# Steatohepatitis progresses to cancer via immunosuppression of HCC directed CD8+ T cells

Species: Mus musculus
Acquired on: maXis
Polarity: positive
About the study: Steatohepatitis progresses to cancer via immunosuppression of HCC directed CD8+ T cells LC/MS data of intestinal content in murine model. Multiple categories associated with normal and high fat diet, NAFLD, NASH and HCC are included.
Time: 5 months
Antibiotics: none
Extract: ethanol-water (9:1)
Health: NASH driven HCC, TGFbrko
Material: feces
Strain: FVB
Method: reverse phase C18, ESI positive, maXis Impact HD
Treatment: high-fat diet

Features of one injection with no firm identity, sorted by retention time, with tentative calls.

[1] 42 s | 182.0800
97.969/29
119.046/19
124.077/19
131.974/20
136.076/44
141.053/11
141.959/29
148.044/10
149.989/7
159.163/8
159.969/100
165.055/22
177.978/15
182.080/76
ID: Composition C9H12NO3+; not identified further. This scan alone may not settle the call. Much of the strong signal is not assigned to this ion.

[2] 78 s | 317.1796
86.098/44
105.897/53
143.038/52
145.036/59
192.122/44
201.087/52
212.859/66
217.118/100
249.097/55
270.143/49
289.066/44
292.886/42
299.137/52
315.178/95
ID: Best ion formula, uncertain: C13H25N4O5+. This scan alone may not settle the call.

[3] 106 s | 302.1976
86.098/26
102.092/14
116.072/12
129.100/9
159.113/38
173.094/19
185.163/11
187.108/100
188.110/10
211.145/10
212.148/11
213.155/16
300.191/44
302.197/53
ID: Fragments with one fitting formula: 102.092 C5H12NO+. No confident formula. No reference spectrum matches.

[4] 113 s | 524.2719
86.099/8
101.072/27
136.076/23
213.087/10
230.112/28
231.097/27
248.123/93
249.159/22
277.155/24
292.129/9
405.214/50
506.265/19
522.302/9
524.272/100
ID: Best ion formula, uncertain: C24H38N5O8+.
Annotated peaks: 101.072 C4H9N2O+; 136.076 C8H10NO+; 213.087 C9H13N2O4+; 248.123 C9H18N3O5+; 277.155 C15H21N2O3+; 292.129 C14H18N3O4+; 405.214 C20H29N4O5+; 524.272 C24H38N5O8+ (precursor)

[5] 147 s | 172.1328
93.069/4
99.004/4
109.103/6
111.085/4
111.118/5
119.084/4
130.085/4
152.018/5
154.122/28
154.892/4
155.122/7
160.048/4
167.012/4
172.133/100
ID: Composition C9H18NO2+; not identified further. May be an in-source fragment.

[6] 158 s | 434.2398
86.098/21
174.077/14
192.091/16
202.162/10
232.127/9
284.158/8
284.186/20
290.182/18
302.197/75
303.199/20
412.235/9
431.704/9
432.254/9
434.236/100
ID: No confident formula. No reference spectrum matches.

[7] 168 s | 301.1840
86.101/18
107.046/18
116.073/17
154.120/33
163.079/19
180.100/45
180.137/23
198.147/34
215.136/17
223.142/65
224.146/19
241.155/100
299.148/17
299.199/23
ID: No confident formula. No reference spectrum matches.

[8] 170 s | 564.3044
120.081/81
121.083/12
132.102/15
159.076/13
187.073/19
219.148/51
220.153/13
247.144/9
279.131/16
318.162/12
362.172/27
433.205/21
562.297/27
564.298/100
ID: Fragments with one fitting formula: 159.076 C6H11N2O3+, 120.081 C8H10N+. No confident formula. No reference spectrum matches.
